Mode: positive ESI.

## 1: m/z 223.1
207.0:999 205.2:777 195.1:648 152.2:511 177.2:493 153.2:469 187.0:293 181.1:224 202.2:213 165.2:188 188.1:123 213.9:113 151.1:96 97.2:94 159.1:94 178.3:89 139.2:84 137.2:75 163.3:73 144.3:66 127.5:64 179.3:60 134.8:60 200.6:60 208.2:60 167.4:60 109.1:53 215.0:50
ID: Tentative composition C11H15N2O3+. This spectrum alone may not be enough to confirm it. Eluted at 10.4 min. CE 35.

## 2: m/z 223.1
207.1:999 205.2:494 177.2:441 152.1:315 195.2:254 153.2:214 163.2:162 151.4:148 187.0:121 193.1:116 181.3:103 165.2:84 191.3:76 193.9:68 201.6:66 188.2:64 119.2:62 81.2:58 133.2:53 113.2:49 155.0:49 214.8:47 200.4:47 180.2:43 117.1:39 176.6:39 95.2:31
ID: Tentative composition C11H15N2O3+. This spectrum alone may not be enough to confirm it. The spectrum may be mixed. Eluted at 10.4 min. CE 35.

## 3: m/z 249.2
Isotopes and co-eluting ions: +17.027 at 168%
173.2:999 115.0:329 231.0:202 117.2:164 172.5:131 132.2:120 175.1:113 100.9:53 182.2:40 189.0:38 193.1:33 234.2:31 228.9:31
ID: Tentative composition C13H29O4+. This spectrum alone may not be enough to confirm it. Eluted at 10.4 min. CE 35.

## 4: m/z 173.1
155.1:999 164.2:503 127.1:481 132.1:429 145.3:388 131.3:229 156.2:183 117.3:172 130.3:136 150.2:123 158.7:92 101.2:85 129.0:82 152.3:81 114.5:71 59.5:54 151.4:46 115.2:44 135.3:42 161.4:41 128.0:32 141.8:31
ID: Tentative composition C8H17N2O2+. This spectrum alone may not be enough to confirm it. Eluted at 10.5 min. CE 35.

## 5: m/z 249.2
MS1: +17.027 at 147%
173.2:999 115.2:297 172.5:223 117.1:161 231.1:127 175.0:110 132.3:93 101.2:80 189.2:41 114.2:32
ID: Tentative composition C13H29O4+. This spectrum alone may not be enough to confirm it. Eluted at 10.5 min. CE 35.

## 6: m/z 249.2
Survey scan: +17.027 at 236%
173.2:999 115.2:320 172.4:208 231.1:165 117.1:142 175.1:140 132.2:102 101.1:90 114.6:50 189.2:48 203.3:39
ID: Tentative composition C13H29O4+. This spectrum alone may not be enough to confirm it. Eluted at 10.5 min. CE 35.

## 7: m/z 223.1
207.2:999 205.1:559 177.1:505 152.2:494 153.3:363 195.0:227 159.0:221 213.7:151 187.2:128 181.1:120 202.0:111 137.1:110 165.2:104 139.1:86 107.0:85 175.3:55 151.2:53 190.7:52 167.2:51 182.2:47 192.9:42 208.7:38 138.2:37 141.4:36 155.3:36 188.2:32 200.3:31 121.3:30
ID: Tentative composition C11H15N2O3+. This spectrum alone may not be enough to confirm it. Eluted at 10.6 min. CE 35.

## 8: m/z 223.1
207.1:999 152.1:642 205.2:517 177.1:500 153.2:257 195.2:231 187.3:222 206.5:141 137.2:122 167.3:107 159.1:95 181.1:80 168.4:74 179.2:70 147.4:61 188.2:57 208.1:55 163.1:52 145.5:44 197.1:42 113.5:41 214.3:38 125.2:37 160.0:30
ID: Tentative composition C11H15N2O3+. This spectrum alone may not be enough to confirm it. Eluted at 10.6 min. CE 35.

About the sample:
Source given for the study: Spinacia oleracea
Acquired on: LTQ-FT (Thermo Fisher Scientific)
This injection: cultivar: Wasesaradaakari; tissue: leaf; organism: Spinacia oleracea
Project: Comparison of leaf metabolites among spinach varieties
